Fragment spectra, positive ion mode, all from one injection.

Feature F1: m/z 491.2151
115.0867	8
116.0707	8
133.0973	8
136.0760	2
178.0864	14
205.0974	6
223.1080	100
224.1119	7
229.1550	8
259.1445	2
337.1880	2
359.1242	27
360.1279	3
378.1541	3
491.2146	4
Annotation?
Ranked ion formulas (unconfirmed): C21H36N2O9P+ (score 0.67, explains 90%); C23H31N4O8+ (score 0.08, explains 95%). Top candidate: [M+H]+ of C21H35N2O9P. If C21H36N2O9P+: peaks explained: 359.1242 C18H19N2O6+, 229.1550 C11H21N2O3+, 223.1080 C11H15N2O3+, 205.0974 C11H13N2O2+, 178.0864 C10H12NO2+, 133.0973 C5H13N2O2+, 116.0707 C5H10NO2+, 115.0867 C5H11N2O+. tR 165 s.

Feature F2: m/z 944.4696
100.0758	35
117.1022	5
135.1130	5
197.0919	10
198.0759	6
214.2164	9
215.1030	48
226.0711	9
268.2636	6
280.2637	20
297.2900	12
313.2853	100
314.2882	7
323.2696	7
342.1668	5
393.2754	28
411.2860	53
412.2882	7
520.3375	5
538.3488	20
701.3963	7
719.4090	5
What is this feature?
By mass alone: 117.1022 C5H13N2O+, 100.0758 C5H10NO+. tR 355 s.

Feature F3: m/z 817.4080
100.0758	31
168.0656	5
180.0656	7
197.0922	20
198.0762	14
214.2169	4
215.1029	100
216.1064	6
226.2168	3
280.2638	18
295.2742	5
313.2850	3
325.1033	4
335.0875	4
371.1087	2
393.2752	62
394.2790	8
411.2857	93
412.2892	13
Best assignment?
By mass alone: 168.0656 C8H10NO3+, 100.0758 C5H10NO+. tR 387 s.

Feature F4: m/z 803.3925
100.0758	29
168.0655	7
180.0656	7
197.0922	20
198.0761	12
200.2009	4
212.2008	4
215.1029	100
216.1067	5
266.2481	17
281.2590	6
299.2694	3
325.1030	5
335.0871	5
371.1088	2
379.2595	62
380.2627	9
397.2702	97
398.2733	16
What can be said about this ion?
By mass alone: 168.0655 C8H10NO3+, 100.0758 C5H10NO+. tR 358 s.

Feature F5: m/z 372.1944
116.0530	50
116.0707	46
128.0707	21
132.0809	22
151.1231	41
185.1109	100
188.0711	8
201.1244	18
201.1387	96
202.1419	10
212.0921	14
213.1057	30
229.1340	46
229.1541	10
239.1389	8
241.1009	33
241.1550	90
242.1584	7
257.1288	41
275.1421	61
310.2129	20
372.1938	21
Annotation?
Best ion formula, uncertain: C17H30N3O4S+. A better scan would help confirm this. (p = 0.60). tR 160 s.
Assigned peaks: 116.0530 C5H10NS+ | 116.0707 C5H10NO2+ | 128.0707 C6H10NO2+ | 132.0809 C9H10N+ | 151.1231 C9H15N2+ | 185.1109 C9H17N2S+ (loss of C8H13NO4) | 188.0711 C11H10NO2+ (loss of C6H20N2O2S) | 201.1244 C9H17N2O3+ (loss of C8H13NOS) | 201.1387 C13H17N2+ (loss of C4H13NO4S) | 212.0921 C10H14NO4+ (loss of C7H16N2S) | 213.1057 C10H17N2OS+ (loss of C7H13NO3) | 229.1340 C14H17N2O+ (loss of C3H13NO3S) | 229.1541 C11H21N2O3+ (loss of C6H9NOS) | 239.1389 C12H19N2O3+ (loss of C5H11NOS) | 241.1009 C11H17N2O2S+ (loss of C6H13NO2) | 241.1550 C12H21N2O3+ (loss of C5H9NOS) | 257.1288 C15H17N2O2+ (loss of C2H13NO2S) | 275.1421 C12H23N2O3S+ (loss of C5H7NO) | 310.2129 C16H28N3O3+ (loss of CH2OS) | 372.1938 precursor

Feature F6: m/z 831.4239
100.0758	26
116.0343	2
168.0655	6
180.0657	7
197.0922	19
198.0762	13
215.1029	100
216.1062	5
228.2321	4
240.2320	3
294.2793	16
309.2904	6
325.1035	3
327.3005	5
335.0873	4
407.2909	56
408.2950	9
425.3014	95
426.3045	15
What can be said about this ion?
By mass alone: 168.0655 C8H10NO3+, 100.0758 C5H10NO+. tR 398 s.

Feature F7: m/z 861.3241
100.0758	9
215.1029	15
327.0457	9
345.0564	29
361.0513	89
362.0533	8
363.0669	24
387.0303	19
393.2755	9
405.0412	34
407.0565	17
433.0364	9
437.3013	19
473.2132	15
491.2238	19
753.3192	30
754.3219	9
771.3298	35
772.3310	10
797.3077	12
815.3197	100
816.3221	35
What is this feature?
Precursor loses CH2O2 to 815.3197, CH2O2 + H2O to 797.3077. By mass alone: 100.0758 C5H10NO+. tR 387 s.

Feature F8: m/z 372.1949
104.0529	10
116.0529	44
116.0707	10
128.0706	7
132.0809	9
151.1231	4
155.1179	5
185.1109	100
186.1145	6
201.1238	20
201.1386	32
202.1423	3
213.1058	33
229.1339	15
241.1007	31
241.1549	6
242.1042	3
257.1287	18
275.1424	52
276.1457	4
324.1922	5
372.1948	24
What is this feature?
C17H30N3O4S+; most likely C17H29N3O4S as [M+H]+. No structure assigned. A better scan would help confirm this. (p = 0.72). tR 155 s.
Assigned peaks: 104.0529 C4H10NS+ | 116.0529 C5H10NS+ | 116.0707 C5H10NO2+ | 128.0706 C6H10NO2+ | 132.0809 C9H10N+ | 155.1179 C8H15N2O+ | 185.1109 C9H17N2S+ (loss of C8H13NO4) | 201.1238 C9H17N2O3+ (loss of C8H13NOS) | 201.1386 C13H17N2+ (loss of C4H13NO4S) | 213.1058 C10H17N2OS+ (loss of C7H13NO3) | 229.1339 C14H17N2O+ (loss of C3H13NO3S) | 241.1007 C11H17N2O2S+ (loss of C6H13NO2) | 241.1549 C12H21N2O3+ (loss of C5H9NOS) | 257.1287 C15H17N2O2+ (loss of C2H13NO2S) | 275.1424 C12H23N2O3S+ (loss of C5H7NO) | 324.1922 C16H26N3O4+ (loss of CH4S) | 372.1948 precursor

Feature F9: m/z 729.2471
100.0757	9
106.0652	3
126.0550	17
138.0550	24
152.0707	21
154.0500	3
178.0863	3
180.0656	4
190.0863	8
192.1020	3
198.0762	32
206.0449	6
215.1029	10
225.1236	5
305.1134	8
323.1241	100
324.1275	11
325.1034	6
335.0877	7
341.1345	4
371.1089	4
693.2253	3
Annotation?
Ranked ion formulas (unconfirmed): C30H41N4O17+ (score 0.58, explains 100%). Top candidate: [M+H]+ of C30H40N4O17. If C30H41N4O17+: fragment formulas: 341.1345 C15H21N2O7+, 335.0877 C15H15N2O7+, 325.1034 C14H17N2O7+, 323.1241 C15H19N2O6+, 305.1134 C15H17N2O5+, 225.1236 C11H17N2O3+, 215.1029 C9H15N2O4+, 206.0449 C10H8NO4+, 198.0762 C9H12NO4+, 190.0863 C11H12NO2+, 180.0656 C9H10NO3+, 152.0707 C8H10NO2+, 138.0550 C7H8NO2+, 126.0550 C6H8NO2+, 100.0757 C5H10NO+. tR 178 s.

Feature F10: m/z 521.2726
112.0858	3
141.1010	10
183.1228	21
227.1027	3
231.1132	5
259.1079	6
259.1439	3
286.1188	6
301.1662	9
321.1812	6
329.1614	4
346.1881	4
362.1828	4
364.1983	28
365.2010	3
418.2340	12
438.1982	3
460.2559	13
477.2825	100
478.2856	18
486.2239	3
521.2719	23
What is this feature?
Best ion formula, uncertain: C24H37N6O7+. (p = 0.60). tR 151 s.
Assigned peaks: 231.1132 C13H15N2O2+ | 259.1079 C14H15N2O3+ | 286.1188 C15H16N3O3+ | 301.1662 C16H21N4O2+ | 321.1812 C17H25N2O4+ | 329.1614 C17H21N4O3+ (loss of C7H16N2O4) | 346.1881 C17H24N5O3+ (loss of C7H13NO4) | 364.1983 C17H26N5O4+ (loss of C7H11NO3) | 418.2340 C22H32N3O5+ (loss of C2H5N3O2) | 460.2559 C23H34N5O5+ (loss of CH3NO2) | 477.2825 C23H37N6O5+ (loss of CO2) | 521.2719 precursor

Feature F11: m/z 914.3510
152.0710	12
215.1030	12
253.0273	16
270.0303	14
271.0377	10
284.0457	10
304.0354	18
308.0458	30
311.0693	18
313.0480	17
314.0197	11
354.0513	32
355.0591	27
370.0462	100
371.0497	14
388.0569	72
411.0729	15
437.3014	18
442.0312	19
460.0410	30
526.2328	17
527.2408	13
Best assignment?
By mass alone: 152.0710 C8H10NO2+. tR 380 s.

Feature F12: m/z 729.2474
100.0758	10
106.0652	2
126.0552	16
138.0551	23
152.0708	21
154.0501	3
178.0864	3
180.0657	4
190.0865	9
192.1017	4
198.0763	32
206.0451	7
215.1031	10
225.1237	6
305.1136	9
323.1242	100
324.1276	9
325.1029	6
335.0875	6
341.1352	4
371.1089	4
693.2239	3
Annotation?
By mass alone: 152.0708 C8H10NO2+, 138.0551 C7H8NO2+, 126.0552 C6H8NO2+, 100.0758 C5H10NO+. Ranked ion formulas (unconfirmed): C30H41N4O17+ (score 0.37, explains 100%). tR 183 s.

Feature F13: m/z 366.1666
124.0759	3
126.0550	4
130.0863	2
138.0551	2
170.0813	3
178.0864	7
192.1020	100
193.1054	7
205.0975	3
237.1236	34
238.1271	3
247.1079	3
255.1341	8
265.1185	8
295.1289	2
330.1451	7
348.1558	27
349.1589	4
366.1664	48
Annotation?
Best ion formula, uncertain: C17H24N3O6+. (p = 0.80). tR 155 s.
Assigned peaks: 178.0864 C10H12NO2+ (loss of C7H12N2O4) | 192.1020 C11H14NO2+ (loss of C6H10N2O4) | 237.1236 C12H17N2O3+ (loss of C5H7NO3) | 255.1341 C12H19N2O4+ (loss of C5H5NO2) | 265.1185 C13H17N2O4+ (loss of C4H7NO2) | 330.1451 C17H20N3O4+ (loss of 2 H2O) | 348.1558 C17H22N3O5+ (loss of H2O) | 366.1664 precursor

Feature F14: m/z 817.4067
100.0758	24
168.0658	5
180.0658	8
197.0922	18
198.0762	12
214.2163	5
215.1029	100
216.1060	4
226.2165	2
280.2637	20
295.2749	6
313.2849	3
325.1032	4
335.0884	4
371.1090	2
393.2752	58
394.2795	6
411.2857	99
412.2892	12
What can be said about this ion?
By mass alone: 168.0658 C8H10NO3+, 100.0758 C5H10NO+. tR 371 s.

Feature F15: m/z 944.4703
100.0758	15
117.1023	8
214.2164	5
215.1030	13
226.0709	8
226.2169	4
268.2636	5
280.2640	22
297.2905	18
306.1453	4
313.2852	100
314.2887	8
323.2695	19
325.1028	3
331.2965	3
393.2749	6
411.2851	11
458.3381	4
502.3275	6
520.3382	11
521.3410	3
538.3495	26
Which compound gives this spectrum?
By mass alone: 117.1023 C5H13N2O+, 100.0758 C5H10NO+. tR 346 s.

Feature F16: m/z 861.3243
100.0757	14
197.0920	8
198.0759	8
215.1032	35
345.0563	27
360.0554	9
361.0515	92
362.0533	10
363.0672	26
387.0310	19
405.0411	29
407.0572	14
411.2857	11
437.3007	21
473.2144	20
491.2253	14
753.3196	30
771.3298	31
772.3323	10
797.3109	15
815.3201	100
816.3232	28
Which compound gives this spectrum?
Precursor loses CH2O2 to 815.3201, CH2O2 + H2O to 797.3109. By mass alone: 100.0757 C5H10NO+. tR 393 s.

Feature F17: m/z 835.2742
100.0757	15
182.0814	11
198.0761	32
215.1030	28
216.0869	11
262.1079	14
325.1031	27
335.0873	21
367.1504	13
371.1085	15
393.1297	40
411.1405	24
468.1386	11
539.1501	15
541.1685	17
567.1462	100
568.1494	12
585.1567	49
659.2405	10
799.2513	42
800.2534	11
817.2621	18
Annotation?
Precursor loses H2O to 817.2621, 2 H2O to 799.2513, C6H8O6 to 659.2405. By mass alone: 100.0757 C5H10NO+. tR 151 s.

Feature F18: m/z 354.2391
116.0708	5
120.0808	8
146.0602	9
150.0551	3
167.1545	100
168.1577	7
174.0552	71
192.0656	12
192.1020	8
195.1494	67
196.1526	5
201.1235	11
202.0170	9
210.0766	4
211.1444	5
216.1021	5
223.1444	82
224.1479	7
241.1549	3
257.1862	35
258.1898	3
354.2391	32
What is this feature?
C18H32N3O4+; most likely C18H31N3O4 as [M+H]+. No structure assigned. (p = 0.88). tR 186 s.
Assigned peaks: 116.0708 C5H10NO2+ | 120.0808 C8H10N+ | 146.0602 C9H8NO+ | 167.1545 C10H19N2+ (loss of C8H13NO4) | 174.0552 C10H8NO2+ (loss of C8H24N2O2) | 192.0656 C10H10NO3+ (loss of C8H22N2O) | 192.1020 C11H14NO2+ (loss of C7H18N2O2) | 195.1494 C11H19N2O+ (loss of C7H13NO3) | 201.1235 C9H17N2O3+ (loss of C9H15NO) | 210.0766 C10H12NO4+ (loss of C8H20N2) | 211.1444 C11H19N2O2+ (loss of C7H13NO2) | 223.1444 C12H19N2O2+ (loss of C6H13NO2) | 257.1862 C13H25N2O3+ (loss of C5H7NO) | 354.2391 precursor

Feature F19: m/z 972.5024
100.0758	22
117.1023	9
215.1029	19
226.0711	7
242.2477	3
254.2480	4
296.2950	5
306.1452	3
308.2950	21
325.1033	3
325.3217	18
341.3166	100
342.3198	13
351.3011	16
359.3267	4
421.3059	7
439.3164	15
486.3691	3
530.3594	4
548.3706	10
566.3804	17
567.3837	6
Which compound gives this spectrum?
By mass alone: 117.1023 C5H13N2O+, 100.0758 C5H10NO+. tR 390 s.

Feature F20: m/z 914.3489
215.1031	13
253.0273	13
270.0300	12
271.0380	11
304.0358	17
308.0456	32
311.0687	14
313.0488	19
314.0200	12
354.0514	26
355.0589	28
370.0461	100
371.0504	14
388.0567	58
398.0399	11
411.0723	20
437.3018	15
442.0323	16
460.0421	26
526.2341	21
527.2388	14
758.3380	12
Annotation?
No annotation. tR 379 s.

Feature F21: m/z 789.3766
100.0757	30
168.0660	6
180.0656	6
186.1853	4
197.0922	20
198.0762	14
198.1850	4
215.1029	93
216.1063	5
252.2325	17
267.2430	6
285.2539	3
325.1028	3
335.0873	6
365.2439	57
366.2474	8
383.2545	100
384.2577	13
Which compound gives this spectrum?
By mass alone: 168.0660 C8H10NO3+, 100.0757 C5H10NO+. tR 328 s.

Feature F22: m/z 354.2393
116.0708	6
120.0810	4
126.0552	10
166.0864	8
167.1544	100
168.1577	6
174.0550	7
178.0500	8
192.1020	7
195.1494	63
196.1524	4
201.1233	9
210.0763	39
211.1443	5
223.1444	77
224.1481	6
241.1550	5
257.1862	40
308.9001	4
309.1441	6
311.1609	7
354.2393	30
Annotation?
C18H32N3O4+; most likely C18H31N3O4 as [M+H]+. No structure assigned. Class: Carboxylic acids and derivatives. (p = 0.89). tR 191 s.
Assigned peaks: 116.0708 C5H10NO2+ | 126.0552 C6H8NO2+ | 166.0864 C9H12NO2+ (loss of C9H20N2O2) | 167.1544 C10H19N2+ (loss of C8H13NO4) | 174.0550 C10H8NO2+ (loss of C8H24N2O2) | 178.0500 C9H8NO3+ (loss of C9H24N2O) | 192.1020 C11H14NO2+ (loss of C7H18N2O2) | 195.1494 C11H19N2O+ (loss of C7H13NO3) | 201.1233 C9H17N2O3+ (loss of C9H15NO) | 210.0763 C10H12NO4+ (loss of C8H20N2) | 211.1443 C11H19N2O2+ (loss of C7H13NO2) | 223.1444 C12H19N2O2+ (loss of C6H13NO2) | 241.1550 C12H21N2O3+ (loss of C6H11NO) | 257.1862 C13H25N2O3+ (loss of C5H7NO) | 354.2393 precursor

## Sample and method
Species: Herbiconiux sp. YR403
MS platform: Q Exactive
Method: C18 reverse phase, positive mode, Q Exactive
Medium: R2A
Extract: methanol-water (1:1)
Strain: Herbiconiux sp. YR403
Material: culture supernatant
Title: Populus trees 153 microbial isolates
Keywords: Populus tree, Plant-microbiome
